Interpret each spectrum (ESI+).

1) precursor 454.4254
85.1030 8
93.0697 7 C7H9+
138.1284 54 C9H16N+
139.1306 7
166.1236 86 C10H16NO+
167.1263 15
184.1331 30 C10H18NO2+
268.3011 14 C18H38N+
270.3165 100 C18H40N+
271.3215 32
408.4221 37 C27H54NO+ (CH2O2 lost)
409.4264 11
436.4154 30 C28H54NO2+ (H2O lost)
437.4168 10
Annotation: Tentatively 10-(octadecylamino)-10-oxodecanoic acid, CCCCCCCCCCCCCCCCCCNC(=O)CCCCCCCCC(=O)O or a related isomer (C28H55NO3, [M+H]+). Class: Fatty Acyls. Confidence 0.69. RT 474 s.
Possible structures for C28H55NO3 [M+H]+ (probability): 10-(octadecylamino)-10-oxodecanoic acid, CCCCCCCCCCCCCCCCCCNC(=O)CCCCCCCCC(=O)O: 69%; other: 31%

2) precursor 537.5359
254.2488 2
281.2955 16 C18H37N2+
282.2798 100 C18H36NO+
283.2819 20
284.2882 3
299.3061 17 C18H39N2O+
300.3084 4
310.3124 1
495.2977 9
496.3043 3
537.5341 3 precursor
Annotation: Tentatively N-[2-(hexadecanoylamino)ethyl]hexadecanamide, CCCCCCCCCCCCCCCC(=O)NCCNC(=O)CCCCCCCCCCCCCCC or a related isomer (C34H68N2O2, [M+H]+). Class: Fatty Acyls. Confidence 0.68. RT 475 s.
Possible structures for C34H68N2O2 [M+H]+ (probability): N-[2-(hexadecanoylamino)ethyl]hexadecanamide, CCCCCCCCCCCCCCCC(=O)NCCNC(=O)CCCCCCCCCCCCCCC: 68%; other: 32%

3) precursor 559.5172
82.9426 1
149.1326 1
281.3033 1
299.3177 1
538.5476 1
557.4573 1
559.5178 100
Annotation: The ion is C34H68N2NaO2+. This ion alone may not settle the call. RT 478 s.

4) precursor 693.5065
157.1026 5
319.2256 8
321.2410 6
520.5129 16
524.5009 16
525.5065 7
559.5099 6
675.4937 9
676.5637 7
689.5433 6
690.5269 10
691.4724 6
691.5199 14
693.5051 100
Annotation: The ion is C42H70NaO6+. This ion alone may not settle the call. RT 479 s.

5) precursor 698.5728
135.1185 11
215.1792 8 C16H23+
306.2820 7
323.2743 28 C24H35+
324.2747 11
341.2853 48 C24H37O+
342.2891 12
355.0709 7
416.3159 100 C26H42NO3+
417.3181 23
524.5050 20 C33H66NO3+
525.5104 9
695.5261 25
696.5231 12
Annotation: Ion formula probably C44H76NO5+. A better scan would help confirm this. Confidence 0.81. RT 491 s.

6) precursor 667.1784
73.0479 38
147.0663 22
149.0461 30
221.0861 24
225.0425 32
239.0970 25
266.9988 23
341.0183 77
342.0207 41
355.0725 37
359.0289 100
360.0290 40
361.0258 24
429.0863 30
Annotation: Small ions: 149.0461 C6H5N4O+. RT 494 s.

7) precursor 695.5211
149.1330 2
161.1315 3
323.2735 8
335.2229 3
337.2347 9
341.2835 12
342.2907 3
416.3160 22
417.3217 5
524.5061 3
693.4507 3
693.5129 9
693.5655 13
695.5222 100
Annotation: Ion formula probably C42H72NaO6+. A better scan would help confirm this. RT 496 s.

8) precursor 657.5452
135.1166 8 C10H15+
149.1340 8
175.1468 8
201.1630 9
215.1790 8 C16H23+
247.2439 6
261.1856 9 C17H25O2+
265.2527 8 C18H33O+
309.2591 13 C23H33+
337.2585 7
355.2616 12
357.2784 100 C24H37O2+
358.2827 33
655.4797 5
Annotation: Tentatively CCCCCCCCC=CCCCCCCCC(=O)OC1CCC2(C)C(CCC3C2CC(O)C2(C)C(C(C)CCC(=O)O)CCC32)C1 or a related isomer (C42H72O5, [M+H]+). A better scan would help confirm this. Confidence 0.57. RT 501 s.
Possible structures for C42H72O5 [M+H]+ (probability): CCCCCCCCC=CCCCCCCCC(=O)OC1CCC2(C)C(CCC3C2CC(O)C2(C)C(C(C)CCC(=O)O)CCC32)C1: 20%; CCCCCCCCC=CCCCCCCCC(=O)OC1CC2CC(O)CCC2(C)C2CCC3(C)C(C(C)CCC(=O)O)CCC3C12: 8%; CCCCCCCCC=CCCCCCCCC(=O)OC1CCC2(C)C(C1)CC(O)C1C2CCC2(C)C(C(C)CCC(=O)O)CCC12 (in silico): 6%; other: 66%

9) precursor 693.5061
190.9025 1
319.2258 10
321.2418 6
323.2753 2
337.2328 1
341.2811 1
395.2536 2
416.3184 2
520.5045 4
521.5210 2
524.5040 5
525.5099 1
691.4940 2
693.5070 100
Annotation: The ion is C42H70NaO6+. This ion alone may not settle the call. RT 502 s.

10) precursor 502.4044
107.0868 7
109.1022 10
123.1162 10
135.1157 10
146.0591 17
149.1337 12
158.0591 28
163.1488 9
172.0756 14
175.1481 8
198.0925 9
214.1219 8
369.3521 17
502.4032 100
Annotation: Small ions: 163.1488 C12H19+. RT 506 s.

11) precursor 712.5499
117.0927 8
177.1267 8
201.1652 8
215.1809 12
216.1812 8
278.1768 9
306.2155 7
321.2639 11 C17H37O5+
337.2509 7
339.2693 33 C24H35O+
414.3020 100 C26H40NO3+
415.3055 35
709.1630 26
710.1685 17
Annotation: C44H74NO6+; most likely C44H73NO6 as [M+H]+. No structure assigned. A better scan would help confirm this. Confidence 0.80. RT 512 s.
Possible structures for C44H73NO6 [M+H]+ (probability): CCCCCC=CCC=CCCCCCCCC(=O)OC1CCC2(C)C(CCC3C2CC(O)C2(C)C(C(C)CCC(=O)NCC(=O)O)CCC32)C1: 28%; other: 72%

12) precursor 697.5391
159.1149 1
161.1309 1
313.2733 1 C19H37O3+
321.2351 1
323.2579 12 C20H35O3+
324.2586 4
341.2856 2 C24H37O+
397.2692 2
398.2836 1 C26H38O3+•
416.3148 6
417.3180 2
524.5040 3
695.5200 4
697.5376 100 precursor
Annotation: Ion formula probably C44H73O6+. A better scan would help confirm this. Confidence 0.74. RT 516 s.

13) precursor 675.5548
141.1274 12 C9H17O+
149.1337 8 C11H17+
161.1333 8 C12H17+
245.2266 8 C18H29+
253.2527 8 C17H33O+
263.2372 10 C18H31O+
281.2484 31 C18H33O2+
282.2502 10
299.2580 40 C18H35O3+
300.2648 8
311.2733 9 C23H35+
339.2684 15 C24H35O+
357.2794 100 C24H37O2+
358.2821 24
Annotation: Ion formula probably C42H75O6+. Class: Steroids and steroid derivatives. A better scan would help confirm this. Confidence 0.88. RT 518 s.

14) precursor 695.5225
215.1785 1
321.2419 24 C20H33O3+
322.2440 5
339.2701 2 C24H35O+
341.2797 1
414.3022 2
415.3051 1
416.3158 2
520.5071 1
524.5067 2
527.4020 1
693.5154 1
693.5554 1
695.5214 100 precursor
Annotation: Likely CCCCCCCCC=CCCCCCCCC(=O)OC1CCC2(C)C(C1)CC(O)C1C2CC(O)C2(C)C(C(C)CCC(=O)O)CCC12 or a close isomer (C42H72O6, [M+Na]+). Class: Steroids and steroid derivatives. This ion alone may not settle the call. Confidence 0.74. RT 518 s.

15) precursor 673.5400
141.1283 16 C9H17O+
221.1525 9
245.2258 8
247.1696 8 C16H23O2+
253.2538 9 C17H33O+
261.1868 9
281.2477 33 C18H33O2+
282.2502 9
299.2590 40 C18H35O3+
300.2646 10
311.2726 11
339.2683 15 C24H35O+
357.2794 100 C24H37O2+
358.2828 22
Annotation: Likely CCCCCCCCC=CCCCCCCCC(=O)OC1CCC2(C)C(C1)CC(O)C1C2CC(O)C2(C)C(C(C)CCC(=O)O)CCC12 or a close isomer (C42H72O6, [M+H]+). Class: Steroids and steroid derivatives. Confidence 0.76. RT 519 s.

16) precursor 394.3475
134.0966 14 C9H12N+
135.0992 2
322.2512 4
323.2594 4
324.2650 2
394.3472 100 precursor
Annotation: [M+H]+ of C28H43N, probably DODPA, CC(C)(C)CC(C)(C)c1ccc(Nc2ccc(C(C)(C)CC(C)(C)C)cc2)cc1. Class: Benzene and substituted derivatives. A better scan would help confirm this. Confidence 0.72. RT 521 s.
Possible structures for C28H43N [M+H]+ (probability): DODPA, CC(C)(C)CC(C)(C)c1ccc(Nc2ccc(C(C)(C)CC(C)(C)C)cc2)cc1: 72%; CCC(C)CC(C)(C)c1ccc(Nc2ccc(C(C)(C)CC(C)(C)C)cc2)cc1: 7%; other: 21%

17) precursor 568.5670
95.0859 9 C7H11+
264.2669 9
270.2808 38
280.3011 31 C19H38N+
281.2979 14
282.2784 28
298.3117 66 C19H40NO+
299.3138 22
310.3116 19 C20H40NO+
311.3155 7
316.3239 10
532.5449 8 C36H70NO+ (2 H2O lost)
550.5550 100 C36H72NO2+ (H2O lost)
551.5594 40
Annotation: A weak lead: Cer 36:0;O2, C36H73NO3, [M+H]+. Confidence 0.64. RT 527 s.

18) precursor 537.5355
105.0699 5 C8H9+
107.0860 9 C8H11+
131.0869 8
147.1166 5 C11H15+
171.1147 7
281.2929 13
282.2795 100 C18H36NO+
283.2836 17
299.3087 20
363.7890 9
381.8009 5
408.7922 10
453.7859 7
537.5379 5 precursor
Annotation: C34H69N2O2+; most likely C34H68N2O2 as [M+H]+. No structure assigned. Class: Fatty Acyls. Confidence 0.80. RT 531 s.
Possible structures for C34H68N2O2 [M+H]+ (probability): N-[2-(hexadecanoylamino)ethyl]hexadecanamide, CCCCCCCCCCCCCCCC(=O)NCCNC(=O)CCCCCCCCCCCCCCC: 34%; 2-hexyl-N-[2-(2-hexyldecanoylamino)ethyl]decanamide, CCCCCCCCC(CCCCCC)C(=O)NCCNC(=O)C(CCCCCC)CCCCCCCC: 5%; other: 61%

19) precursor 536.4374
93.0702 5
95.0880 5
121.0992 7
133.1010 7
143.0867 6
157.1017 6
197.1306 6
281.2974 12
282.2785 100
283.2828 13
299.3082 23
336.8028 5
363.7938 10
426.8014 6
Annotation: Small ions: 157.1017 C12H13+, 133.1010 C10H13+, 93.0702 C7H9+. RT 533 s.

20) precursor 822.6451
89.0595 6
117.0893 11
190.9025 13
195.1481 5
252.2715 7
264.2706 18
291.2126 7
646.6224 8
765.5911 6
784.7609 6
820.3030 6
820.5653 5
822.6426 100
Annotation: The ion is C46H89NNaO9+. This ion alone may not settle the call. RT 540 s.

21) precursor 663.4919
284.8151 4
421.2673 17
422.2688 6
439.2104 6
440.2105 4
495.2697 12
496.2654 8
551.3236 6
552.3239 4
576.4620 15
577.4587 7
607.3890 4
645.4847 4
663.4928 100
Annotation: Tentatively Topostin D (D640), CCCCCCCCCCCCCC(CC(=O)NCC(=O)NC(CO)C(=O)O)OC(=O)CCCCCCCCCCCC(C)C or a related isomer (C36H68N2O7, [M+Na]+). RT 540 s.

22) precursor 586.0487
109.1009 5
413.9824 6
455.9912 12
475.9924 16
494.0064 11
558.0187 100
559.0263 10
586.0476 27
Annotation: Neutral losses: C2H4 to 558.0187. Small ions: 109.1009 C8H13+. RT 546 s.

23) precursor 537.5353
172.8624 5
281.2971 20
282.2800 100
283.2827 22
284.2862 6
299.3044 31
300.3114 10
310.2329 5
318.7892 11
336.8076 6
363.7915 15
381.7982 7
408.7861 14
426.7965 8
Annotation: Tentatively N-[2-(hexadecanoylamino)ethyl]hexadecanamide, CCCCCCCCCCCCCCCC(=O)NCCNC(=O)CCCCCCCCCCCCCCC or a related isomer (C34H68N2O2, [M+H]+). RT 551 s.

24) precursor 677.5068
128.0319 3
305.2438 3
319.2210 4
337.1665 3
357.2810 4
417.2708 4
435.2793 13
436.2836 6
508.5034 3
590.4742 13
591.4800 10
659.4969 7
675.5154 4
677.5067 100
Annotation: The ion is C37H70N2NaO7+. A better scan would help confirm this. RT 552 s.

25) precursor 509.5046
225.2315 5
226.2174 17 C14H28NO+
253.2643 17 C16H33N2+
254.2480 99 C16H32NO+
255.2520 17
271.2748 15 C16H35N2O+
281.2966 15 C18H37N2+
282.2799 100 C18H36NO+
283.2827 18
299.3064 19 C18H39N2O+
300.3091 4
310.3125 20
311.3163 4
509.5025 5 precursor
Annotation: Tentatively N-[2-(tetradecanoylamino)ethyl]hexadecanamide, CCCCCCCCCCCCCCCC(=O)NCCNC(=O)CCCCCCCCCCCCC or a related isomer (C32H64N2O2, [M+H]+). Class: Fatty Acyls. Confidence 0.50. RT 567 s.
Possible structures for C32H64N2O2 [M+H]+ (probability): N-[2-(tetradecanoylamino)ethyl]hexadecanamide, CCCCCCCCCCCCCCCC(=O)NCCNC(=O)CCCCCCCCCCCCC: 50%; other: 50%

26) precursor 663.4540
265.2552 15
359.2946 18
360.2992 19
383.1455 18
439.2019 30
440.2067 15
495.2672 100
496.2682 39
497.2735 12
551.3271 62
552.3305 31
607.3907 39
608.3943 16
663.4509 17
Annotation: [M+H]+ of C42H63O4P, probably Tris(2,4-di-tert-butylphenyl)phosphate, CC(C)(C)c1ccc(OP(=O)(Oc2ccc(C(C)(C)C)cc2C(C)(C)C)Oc2ccc(C(C)(C)C)cc2C(C)(C)C)c(C(C)(C)C)c1. RT 568 s.

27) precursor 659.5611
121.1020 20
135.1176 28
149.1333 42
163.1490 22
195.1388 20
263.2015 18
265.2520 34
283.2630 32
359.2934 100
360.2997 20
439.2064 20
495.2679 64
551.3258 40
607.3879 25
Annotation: C42H75O5+; most likely C42H74O5 as [M+H]+. No structure assigned. RT 569 s.

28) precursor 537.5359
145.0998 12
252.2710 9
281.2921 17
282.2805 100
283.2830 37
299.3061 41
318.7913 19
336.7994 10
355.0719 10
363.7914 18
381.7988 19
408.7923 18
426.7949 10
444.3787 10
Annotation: C34H69N2O2+; most likely C34H68N2O2 as [M+H]+. No structure assigned. Much of the strong signal is not assigned to this ion. RT 573 s.

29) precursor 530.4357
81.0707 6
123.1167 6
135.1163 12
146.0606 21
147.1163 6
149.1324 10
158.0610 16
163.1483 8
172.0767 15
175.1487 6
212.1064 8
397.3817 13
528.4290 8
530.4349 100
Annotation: Small ions: 163.1483 C12H19+, 149.1324 C11H17+, 123.1167 C9H15+. RT 585 s.

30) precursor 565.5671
209.1178 6
237.1132 3
281.2959 19 C18H37N2+
282.2798 100 C18H36NO+
283.2830 21
299.3059 21 C18H39N2O+
300.3095 5
309.3268 16 C20H41N2+
310.3112 95 C20H40NO+
311.3144 24
312.3172 3
327.3373 21 C20H43N2O+
328.3393 5
565.5657 7 precursor
Annotation: Likely N-[2-(hexadecanoylamino)ethyl]octadecanamide, CCCCCCCCCCCCCCCCCC(=O)NCCNC(=O)CCCCCCCCCCCCCCC or a close isomer (C36H72N2O2, [M+H]+). Class: Fatty Acyls. Confidence 0.73. RT 586 s.
Possible structures for C36H72N2O2 [M+H]+ (probability): N-[2-(hexadecanoylamino)ethyl]octadecanamide, CCCCCCCCCCCCCCCCCC(=O)NCCNC(=O)CCCCCCCCCCCCCCC: 73%; other: 27%

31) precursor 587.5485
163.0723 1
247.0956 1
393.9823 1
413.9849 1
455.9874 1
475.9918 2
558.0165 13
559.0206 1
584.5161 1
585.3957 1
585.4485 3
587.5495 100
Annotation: The ion is C36H72N2NaO2+. This ion alone may not settle the call. RT 588 s.

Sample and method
Run details: blank or medium control
